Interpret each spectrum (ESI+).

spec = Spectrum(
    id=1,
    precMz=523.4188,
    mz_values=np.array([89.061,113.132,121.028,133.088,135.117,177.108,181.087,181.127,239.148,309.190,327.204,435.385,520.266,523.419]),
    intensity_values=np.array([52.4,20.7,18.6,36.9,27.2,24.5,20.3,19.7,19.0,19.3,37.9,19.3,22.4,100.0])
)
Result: Tentative composition C28H59O8+. RT = 432 s

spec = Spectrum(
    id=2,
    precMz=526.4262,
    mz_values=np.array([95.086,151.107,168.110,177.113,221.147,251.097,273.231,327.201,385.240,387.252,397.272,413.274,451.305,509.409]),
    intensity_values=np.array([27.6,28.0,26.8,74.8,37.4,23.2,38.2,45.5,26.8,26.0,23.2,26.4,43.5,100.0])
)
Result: Tentative composition C27H60NO8+. A better scan would help confirm this. RT = 413 s

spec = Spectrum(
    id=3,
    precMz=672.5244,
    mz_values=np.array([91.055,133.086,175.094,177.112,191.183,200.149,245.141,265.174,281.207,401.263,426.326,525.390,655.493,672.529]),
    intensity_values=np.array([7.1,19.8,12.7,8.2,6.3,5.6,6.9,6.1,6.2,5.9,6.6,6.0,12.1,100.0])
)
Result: Tentative composition C34H74NO11+. A better scan would help confirm this. RT = 428 s

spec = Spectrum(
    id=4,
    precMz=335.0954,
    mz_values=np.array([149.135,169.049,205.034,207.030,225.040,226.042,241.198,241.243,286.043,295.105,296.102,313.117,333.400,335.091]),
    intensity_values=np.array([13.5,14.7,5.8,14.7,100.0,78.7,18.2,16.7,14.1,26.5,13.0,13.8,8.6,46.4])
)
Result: Reads as siloxane background ion. A better scan would help confirm this. Confidence 0.93. RT = 425 s

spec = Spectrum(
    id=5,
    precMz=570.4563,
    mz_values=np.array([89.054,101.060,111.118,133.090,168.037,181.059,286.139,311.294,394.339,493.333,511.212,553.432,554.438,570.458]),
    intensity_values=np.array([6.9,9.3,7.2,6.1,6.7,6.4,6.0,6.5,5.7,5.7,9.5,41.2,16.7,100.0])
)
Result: Composition C29H64NO9+; not identified further. A better scan would help confirm this. RT = 413 s

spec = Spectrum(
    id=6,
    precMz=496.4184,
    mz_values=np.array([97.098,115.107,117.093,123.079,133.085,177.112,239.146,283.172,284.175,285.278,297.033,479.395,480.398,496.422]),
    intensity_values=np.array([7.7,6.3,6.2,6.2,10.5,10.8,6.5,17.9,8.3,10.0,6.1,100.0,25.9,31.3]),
    assignment=["","","","C8H11O+","","","","","","","","C26H55O7+","","C26H58NO7+ precursor"]
)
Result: Tentative composition C26H58NO7+. This ion alone may not settle the call. Confidence 0.64. RT = 433 s

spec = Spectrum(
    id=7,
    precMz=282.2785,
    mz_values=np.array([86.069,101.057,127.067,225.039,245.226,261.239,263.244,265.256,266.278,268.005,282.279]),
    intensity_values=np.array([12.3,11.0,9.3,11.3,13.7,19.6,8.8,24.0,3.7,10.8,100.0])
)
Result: Tentative composition C18H36NO+. Much of the strong signal is not assigned to this ion. RT = 432 s

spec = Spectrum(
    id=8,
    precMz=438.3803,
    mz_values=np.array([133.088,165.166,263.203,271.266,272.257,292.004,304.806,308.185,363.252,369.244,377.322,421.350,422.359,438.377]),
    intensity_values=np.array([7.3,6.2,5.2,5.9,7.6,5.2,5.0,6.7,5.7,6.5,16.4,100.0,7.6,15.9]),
    assignment=["","","","","","","","","","","","C23H49O6+","","C23H52NO6+ precursor"]
)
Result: Ion C23H52NO6+, likely [M+NH4]+ of C23H48O6; structure open. A better scan would help confirm this. Confidence 0.72. RT = 416 s.
Chance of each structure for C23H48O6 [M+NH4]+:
2-[2-[2-[2-(2-tridecoxyethoxy)ethoxy]ethoxy]ethoxy]ethanol, CCCCCCCCCCCCCOCCOCCOCCOCCOCCO, p=0.10
CC(C)CCCCCCCCCCOCCOCCOCCOCCOCCO, p=0.03
none of these, p=0.87

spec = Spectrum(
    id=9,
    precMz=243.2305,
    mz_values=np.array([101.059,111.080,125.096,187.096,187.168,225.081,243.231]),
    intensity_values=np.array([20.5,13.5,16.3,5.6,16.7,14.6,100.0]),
    assignment=["C5H9O2+","C7H11O+","C8H13O+","","C11H23O2+","","C15H31O2+ precursor"]
)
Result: Tentative composition C15H31O2+. A better scan would help confirm this. Confidence 0.86. RT = 433 s.
Chance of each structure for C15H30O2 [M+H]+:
Isoamyl decanoate, CCCCCCCCCC(=O)OCCC(C)C, p=0.28
Pentyl decanoate, CCCCCCCCCC(=O)OCCCCC, p=0.14
Methyl tetradecanoate, CCCCCCCCCCCCCC(=O)OC, p=0.09
pentyl 8-methylnonanoate, CCCCCOC(=O)CCCCCCC(C)C, p=0.08
3-methylbutyl 7-methylnonanoate, CCC(C)CCCCCC(=O)OCCC(C)C, p=0.03
none of these, p=0.38

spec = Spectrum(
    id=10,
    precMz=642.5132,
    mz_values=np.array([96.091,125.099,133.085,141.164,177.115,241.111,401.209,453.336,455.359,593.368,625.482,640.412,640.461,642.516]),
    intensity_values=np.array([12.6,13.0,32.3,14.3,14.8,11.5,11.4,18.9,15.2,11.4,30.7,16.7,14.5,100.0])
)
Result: Tentative composition C33H72NO10+. A better scan would help confirm this. RT = 448 s

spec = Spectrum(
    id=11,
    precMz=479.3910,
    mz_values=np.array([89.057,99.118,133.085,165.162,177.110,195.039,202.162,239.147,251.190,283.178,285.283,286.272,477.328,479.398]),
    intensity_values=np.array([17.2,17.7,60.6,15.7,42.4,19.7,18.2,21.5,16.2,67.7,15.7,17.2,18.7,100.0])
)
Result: Composition C26H55O7+; not identified further. A better scan would help confirm this. RT = 433 s

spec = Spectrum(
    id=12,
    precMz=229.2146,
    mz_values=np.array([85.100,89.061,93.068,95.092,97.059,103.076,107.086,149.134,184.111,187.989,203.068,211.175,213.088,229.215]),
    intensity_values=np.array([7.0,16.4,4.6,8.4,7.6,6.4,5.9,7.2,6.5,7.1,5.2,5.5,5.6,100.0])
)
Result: Composition C14H29O2+; not identified further. A better scan would help confirm this. RT = 415 s

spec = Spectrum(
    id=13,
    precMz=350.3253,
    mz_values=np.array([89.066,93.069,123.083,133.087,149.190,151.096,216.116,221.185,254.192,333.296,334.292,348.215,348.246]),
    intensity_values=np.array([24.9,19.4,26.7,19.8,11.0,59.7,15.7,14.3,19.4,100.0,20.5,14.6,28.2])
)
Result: Tentative composition C19H44NO4+. RT = 418 s

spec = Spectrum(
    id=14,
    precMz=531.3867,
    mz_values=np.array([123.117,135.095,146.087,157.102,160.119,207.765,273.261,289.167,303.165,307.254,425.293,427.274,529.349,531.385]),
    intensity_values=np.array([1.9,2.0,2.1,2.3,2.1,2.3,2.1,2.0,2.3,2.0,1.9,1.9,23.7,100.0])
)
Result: Tentative composition C27H56NaO8+. This ion alone may not settle the call. RT = 414 s

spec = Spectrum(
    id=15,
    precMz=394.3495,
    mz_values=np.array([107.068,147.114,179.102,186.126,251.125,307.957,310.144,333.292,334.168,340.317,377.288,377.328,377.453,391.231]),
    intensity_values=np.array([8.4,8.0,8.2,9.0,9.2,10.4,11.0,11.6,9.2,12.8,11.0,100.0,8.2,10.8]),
    assignment=["","","","","","","","","","","","C21H45O5+","",""]
)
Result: Tentative composition C21H48NO5+. A better scan would help confirm this. Confidence 0.80. RT = 417 s

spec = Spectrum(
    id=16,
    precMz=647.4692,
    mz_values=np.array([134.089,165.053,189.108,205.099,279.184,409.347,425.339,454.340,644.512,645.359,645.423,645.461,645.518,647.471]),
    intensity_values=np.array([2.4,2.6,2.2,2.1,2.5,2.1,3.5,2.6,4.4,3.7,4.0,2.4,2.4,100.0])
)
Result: Composition C33H68NaO10+; not identified further. This ion alone may not settle the call. RT = 447 s

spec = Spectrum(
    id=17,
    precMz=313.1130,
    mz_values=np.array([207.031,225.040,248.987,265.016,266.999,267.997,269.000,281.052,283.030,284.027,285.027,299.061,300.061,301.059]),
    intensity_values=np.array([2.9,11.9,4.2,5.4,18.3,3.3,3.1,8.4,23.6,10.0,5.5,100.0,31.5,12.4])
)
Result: Reads as siloxane background ion. Confidence 0.95. RT = 425 s

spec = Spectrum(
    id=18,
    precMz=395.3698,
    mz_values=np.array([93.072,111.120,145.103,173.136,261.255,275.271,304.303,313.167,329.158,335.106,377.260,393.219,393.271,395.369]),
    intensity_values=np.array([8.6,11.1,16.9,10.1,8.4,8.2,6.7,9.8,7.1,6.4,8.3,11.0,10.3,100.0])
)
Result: Tentative composition C29H47+. A better scan would help confirm this. RT = 423 s

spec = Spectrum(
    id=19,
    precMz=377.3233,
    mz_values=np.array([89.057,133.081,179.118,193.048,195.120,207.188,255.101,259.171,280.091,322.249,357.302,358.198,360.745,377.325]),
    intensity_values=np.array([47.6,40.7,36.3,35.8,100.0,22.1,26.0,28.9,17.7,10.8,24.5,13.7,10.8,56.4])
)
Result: Tentative composition C21H45O5+. A better scan would help confirm this. Much of the strong signal is not assigned to this ion. RT = 417 s

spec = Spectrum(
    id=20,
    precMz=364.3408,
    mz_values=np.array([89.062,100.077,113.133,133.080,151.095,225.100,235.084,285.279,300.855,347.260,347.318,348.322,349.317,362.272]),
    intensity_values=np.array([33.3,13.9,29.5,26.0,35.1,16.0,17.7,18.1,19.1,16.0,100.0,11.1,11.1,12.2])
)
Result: Composition C20H46NO4+; not identified further. A better scan would help confirm this. RT = 437 s

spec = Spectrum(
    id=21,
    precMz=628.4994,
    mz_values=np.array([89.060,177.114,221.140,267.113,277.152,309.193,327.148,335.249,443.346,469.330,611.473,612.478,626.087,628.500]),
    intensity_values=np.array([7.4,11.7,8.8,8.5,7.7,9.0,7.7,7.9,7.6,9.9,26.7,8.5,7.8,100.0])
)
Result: Composition C32H70NO10+; not identified further. A better scan would help confirm this. RT = 429 s

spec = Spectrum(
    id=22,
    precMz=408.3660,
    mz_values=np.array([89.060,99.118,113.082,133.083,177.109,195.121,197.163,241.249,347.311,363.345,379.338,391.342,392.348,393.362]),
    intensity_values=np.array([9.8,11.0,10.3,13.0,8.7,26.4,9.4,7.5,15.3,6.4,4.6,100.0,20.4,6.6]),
    assignment=["","C7H15+","","","","","","","","","","C22H47O5+","",""]
)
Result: Ion C22H50NO5+, likely [M+NH4]+ of C22H46O5; structure open. A better scan would help confirm this. Confidence 0.74. RT = 437 s.
Chance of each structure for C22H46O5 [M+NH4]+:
2-[2-[2-(2-tetradecoxyethoxy)ethoxy]ethoxy]ethanol, CCCCCCCCCCCCCCOCCOCCOCCOCCO, p=0.33
none of these, p=0.67

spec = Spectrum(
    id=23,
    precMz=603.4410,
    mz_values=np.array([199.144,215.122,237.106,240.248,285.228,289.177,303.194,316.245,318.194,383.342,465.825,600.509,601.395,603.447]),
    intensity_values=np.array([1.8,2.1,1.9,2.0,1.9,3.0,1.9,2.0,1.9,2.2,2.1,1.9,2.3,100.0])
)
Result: Tentative composition C31H64NaO9+. This ion alone may not settle the call. RT = 449 s

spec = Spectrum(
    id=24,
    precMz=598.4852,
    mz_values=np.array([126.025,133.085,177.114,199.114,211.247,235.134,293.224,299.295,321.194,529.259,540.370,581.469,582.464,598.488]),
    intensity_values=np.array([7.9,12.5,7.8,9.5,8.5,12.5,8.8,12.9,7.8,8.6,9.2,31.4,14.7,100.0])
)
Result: Tentative composition C31H68NO9+. A better scan would help confirm this. RT = 448 s

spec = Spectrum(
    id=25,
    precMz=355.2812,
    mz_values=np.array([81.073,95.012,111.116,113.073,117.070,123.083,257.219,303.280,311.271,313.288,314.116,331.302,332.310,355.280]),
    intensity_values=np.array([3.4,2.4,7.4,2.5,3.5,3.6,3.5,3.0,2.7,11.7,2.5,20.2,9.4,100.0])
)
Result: Low-mass fragments fit 117.070 C9H9+, 111.116 C8H15+, 95.012 C5H3O2+. No formula scored well. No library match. RT = 418 s

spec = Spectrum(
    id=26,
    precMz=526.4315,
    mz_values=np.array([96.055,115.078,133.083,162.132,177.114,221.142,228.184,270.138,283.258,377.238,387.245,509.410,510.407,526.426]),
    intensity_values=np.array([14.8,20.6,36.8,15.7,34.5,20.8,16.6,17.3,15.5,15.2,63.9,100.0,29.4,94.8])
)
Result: No formula scored well. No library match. RT = 414 s

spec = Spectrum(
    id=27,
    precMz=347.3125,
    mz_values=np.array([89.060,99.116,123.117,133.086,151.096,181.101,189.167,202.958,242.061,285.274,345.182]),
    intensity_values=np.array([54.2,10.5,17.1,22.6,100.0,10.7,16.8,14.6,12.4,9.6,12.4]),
    assignment=["","C7H15+","C9H15+","","C6H15O4+","","","","","",""]
)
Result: Tentatively 2-[2-(2-tetradecoxyethoxy)ethoxy]ethanol, CCCCCCCCCCCCCCOCCOCCOCCO or a related isomer (C20H42O4, [M+H]+). Likely class: Organooxygen compounds. Confidence 0.69. RT = 437 s.
Chance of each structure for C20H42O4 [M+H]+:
2-[2-(2-tetradecoxyethoxy)ethoxy]ethanol, CCCCCCCCCCCCCCOCCOCCOCCO, p=0.69
none of these, p=0.31

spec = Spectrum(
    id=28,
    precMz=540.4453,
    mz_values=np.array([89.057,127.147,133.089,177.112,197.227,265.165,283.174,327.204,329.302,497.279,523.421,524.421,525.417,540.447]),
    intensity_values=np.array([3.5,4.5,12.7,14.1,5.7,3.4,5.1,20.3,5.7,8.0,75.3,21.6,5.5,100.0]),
    assignment=["","C9H19+","","","C14H29+","C12H25O6+","C12H27O7+","","","","C28H59O8+","","","C28H62NO8+ precursor"]
)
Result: Tentatively CCCCCCCCCCCCCCOCCOCCOCCOCCOCCOCCOCCO or a related isomer (C28H58O8, [M+NH4]+). Confidence 0.60. RT = 432 s.
Chance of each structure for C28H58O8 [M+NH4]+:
CCCCCCCCCCCCCCOCCOCCOCCOCCOCCOCCOCCO, p=0.60
none of these, p=0.40

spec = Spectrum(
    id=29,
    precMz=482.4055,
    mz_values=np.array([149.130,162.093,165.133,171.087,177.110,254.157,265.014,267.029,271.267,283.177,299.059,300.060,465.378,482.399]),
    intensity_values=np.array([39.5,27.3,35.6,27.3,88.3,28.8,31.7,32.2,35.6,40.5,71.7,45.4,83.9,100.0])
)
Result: Losses from the precursor: NH3 to 465.378. Low-mass fragments fit 171.087 C6H11N4O2+. No formula scored well. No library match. RT = 416 s

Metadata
Organism: Homo sapiens
Instrument: maXis
Preparation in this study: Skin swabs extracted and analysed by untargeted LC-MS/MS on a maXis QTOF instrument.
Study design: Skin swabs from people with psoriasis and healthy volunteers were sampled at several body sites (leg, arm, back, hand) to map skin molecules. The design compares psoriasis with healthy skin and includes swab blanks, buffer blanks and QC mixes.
Material: skin swab
Clinical group: psoriasis
Title: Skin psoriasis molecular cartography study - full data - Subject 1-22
